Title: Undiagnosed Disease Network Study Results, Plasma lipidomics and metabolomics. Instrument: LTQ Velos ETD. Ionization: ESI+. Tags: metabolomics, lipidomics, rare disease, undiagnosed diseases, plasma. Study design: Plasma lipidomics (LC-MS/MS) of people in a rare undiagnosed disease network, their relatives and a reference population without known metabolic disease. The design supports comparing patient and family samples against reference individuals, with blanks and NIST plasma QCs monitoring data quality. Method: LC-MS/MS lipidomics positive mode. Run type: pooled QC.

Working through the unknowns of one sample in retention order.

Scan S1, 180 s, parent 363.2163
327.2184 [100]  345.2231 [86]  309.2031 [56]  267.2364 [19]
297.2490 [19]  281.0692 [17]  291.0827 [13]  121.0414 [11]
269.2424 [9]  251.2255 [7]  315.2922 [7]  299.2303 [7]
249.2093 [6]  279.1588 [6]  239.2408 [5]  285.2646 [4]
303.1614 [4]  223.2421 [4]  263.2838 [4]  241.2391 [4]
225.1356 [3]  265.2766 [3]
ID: Best ion formula, uncertain: C21H31O5+. A better scan would help confirm this. Some main peaks are unassigned, so the spectrum may be mixed.

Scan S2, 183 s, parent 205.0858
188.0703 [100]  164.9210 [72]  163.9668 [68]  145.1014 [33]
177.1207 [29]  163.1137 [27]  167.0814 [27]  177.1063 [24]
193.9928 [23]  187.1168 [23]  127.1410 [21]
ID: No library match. No formula scored well. Small ions: 145.1014 C11H13+.

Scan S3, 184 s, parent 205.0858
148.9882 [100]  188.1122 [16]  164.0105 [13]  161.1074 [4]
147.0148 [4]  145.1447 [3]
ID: Best ion formula, uncertain: C12H13O3+. A better scan would help confirm this. Some main peaks are unassigned, so the spectrum may be mixed.

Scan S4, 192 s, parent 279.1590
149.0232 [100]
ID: Ion C16H23O4+, likely [M+H]+ of C16H22O4; structure open. Class: Benzene and substituted derivatives. (p = 0.89).
Annotated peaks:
- 149.0232: C8H5O3+
Candidates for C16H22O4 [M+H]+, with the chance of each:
- 25% Diisobutyl phthalate, CC(C)COC(=O)c1ccccc1C(=O)OCC(C)C
- 7% Dibutyl phthalate, CCCCOC(=O)c1ccccc1C(=O)OCCCC
- 6% Octyl hydrogen phthalate, CCCCCCCCOC(=O)c1ccccc1C(=O)O
- 62% none of these

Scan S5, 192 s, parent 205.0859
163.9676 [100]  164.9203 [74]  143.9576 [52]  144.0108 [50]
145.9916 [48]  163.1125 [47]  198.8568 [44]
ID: Best ion formula, uncertain: C12H13O3+. A better scan would help confirm this.

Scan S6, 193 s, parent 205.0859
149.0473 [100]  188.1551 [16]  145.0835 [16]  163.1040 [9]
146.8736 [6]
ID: Best ion formula, uncertain: C12H13O3+. A better scan would help confirm this. Some main peaks are unassigned, so the spectrum may be mixed.

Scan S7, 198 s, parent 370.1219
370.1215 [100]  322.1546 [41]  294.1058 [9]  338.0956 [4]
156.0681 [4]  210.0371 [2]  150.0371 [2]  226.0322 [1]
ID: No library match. Formula candidates: C19H20N3O3S+ (95% of fragment height). Top candidate: [M+H]+ of C19H19N3O3S. Under C19H20N3O3S+: fragment formulas: 338.0956 C18H16N3O2S+, 322.1546 C19H20N3O2+, 294.1058 C17H16N3S+, 210.0371 C13H8NS+, 150.0371 C8H8NS+. Mass differences fit CH4O to 338.0956.

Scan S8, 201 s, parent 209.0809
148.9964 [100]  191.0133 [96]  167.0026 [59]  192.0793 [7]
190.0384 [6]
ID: Best ion formula, uncertain: C11H13O4+. A better scan would help confirm this. Some main peaks are unassigned, so the spectrum may be mixed.

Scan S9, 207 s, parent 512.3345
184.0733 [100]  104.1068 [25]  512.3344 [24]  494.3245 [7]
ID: A weak lead: LPC 16:0;O, C24H50NO8P, [M+H]+. (p = 0.99).
Annotated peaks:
- 104.1068: C5H14NO+
- 184.0733: C5H15NO4P+
- 494.3245: C24H49NO7P+ loss of H2O
- 512.3344: C24H51NO8P+ precursor

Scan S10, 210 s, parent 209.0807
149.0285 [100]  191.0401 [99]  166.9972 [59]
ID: Likely calcium adduct ion: CaC5H17N2O4+. A better scan would help confirm this. (p = 0.72)

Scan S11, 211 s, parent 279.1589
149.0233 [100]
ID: Ion C16H23O4+, likely [M+H]+ of C16H22O4; structure open. Class: Benzene and substituted derivatives. (p = 0.89).
Annotated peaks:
- 149.0233: C8H5O3+
Candidates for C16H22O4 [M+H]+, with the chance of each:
- 29% Diisobutyl phthalate, CC(C)COC(=O)c1ccccc1C(=O)OCC(C)C
- 7% Dibutyl phthalate, CCCCOC(=O)c1ccccc1C(=O)OCCCC
- 5% Octyl hydrogen phthalate, CCCCCCCCOC(=O)c1ccccc1C(=O)O
- 59% none of these

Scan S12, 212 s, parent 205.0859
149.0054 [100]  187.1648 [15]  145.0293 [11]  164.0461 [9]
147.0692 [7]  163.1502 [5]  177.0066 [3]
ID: Best ion formula, uncertain: C12H13O3+. A better scan would help confirm this. Some main peaks are unassigned, so the spectrum may be mixed.

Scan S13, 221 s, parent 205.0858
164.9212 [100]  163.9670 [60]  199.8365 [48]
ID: Best ion formula, uncertain: C12H13O3+. A better scan would help confirm this.

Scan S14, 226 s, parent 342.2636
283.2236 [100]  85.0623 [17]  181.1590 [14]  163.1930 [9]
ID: Best ion formula, uncertain: C19H36NO4+. A better scan would help confirm this. Some main peaks are unassigned, so the spectrum may be mixed.

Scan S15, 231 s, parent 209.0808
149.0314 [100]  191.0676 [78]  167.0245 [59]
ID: Likely calcium adduct ion: CaC5H17N2O4+. A better scan would help confirm this. (p = 0.69)

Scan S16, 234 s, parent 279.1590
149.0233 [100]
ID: [M+H]+ of C16H22O4; a weak lead is Dibutyl phthalate, CCCCOC(=O)c1ccccc1C(=O)OCCCC or something close to it. Class: Benzene and substituted derivatives. (p = 0.52).
Annotated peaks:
- 149.0233: C8H5O3+
Candidates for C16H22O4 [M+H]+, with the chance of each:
- 52% Dibutyl phthalate, CCCCOC(=O)c1ccccc1C(=O)OCCCC
- 7% Diisobutyl phthalate, CC(C)COC(=O)c1ccccc1C(=O)OCC(C)C
- 5% MEHP, CCCCC(CC)COC(=O)c1ccccc1C(=O)O
- 36% none of these
